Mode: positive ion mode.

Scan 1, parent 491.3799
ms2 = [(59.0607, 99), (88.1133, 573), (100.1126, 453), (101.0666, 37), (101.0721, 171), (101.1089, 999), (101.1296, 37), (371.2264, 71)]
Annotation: By mass alone: 100.1126 C6H14N+, 59.0607 C2H7N2+. No confident formula. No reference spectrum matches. RT = 249 s

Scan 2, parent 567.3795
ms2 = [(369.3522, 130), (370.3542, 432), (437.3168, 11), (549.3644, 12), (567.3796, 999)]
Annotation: C29H56N2NaO5S+; most likely C29H56N2O5S as [M+Na]+. No structure assigned. Class: Fatty Acyls. Another ion of the same compound would help confirm this. Confidence 0.88. RT = 250 s.
Peak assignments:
  369.3522 C27H45+
  567.3796 precursor

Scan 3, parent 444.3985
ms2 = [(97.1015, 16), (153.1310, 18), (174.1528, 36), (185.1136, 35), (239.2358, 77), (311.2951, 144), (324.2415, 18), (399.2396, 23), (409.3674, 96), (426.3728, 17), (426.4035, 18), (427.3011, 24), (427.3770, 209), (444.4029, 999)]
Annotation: By mass alone: 97.1015 C7H13+. No confident formula. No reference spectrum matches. RT = 265 s

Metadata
Species: Mus musculus
Run details: strain: C57BL/6; material: sciatic nerve; time: 16 weeks of age; treatment: control diet
Study: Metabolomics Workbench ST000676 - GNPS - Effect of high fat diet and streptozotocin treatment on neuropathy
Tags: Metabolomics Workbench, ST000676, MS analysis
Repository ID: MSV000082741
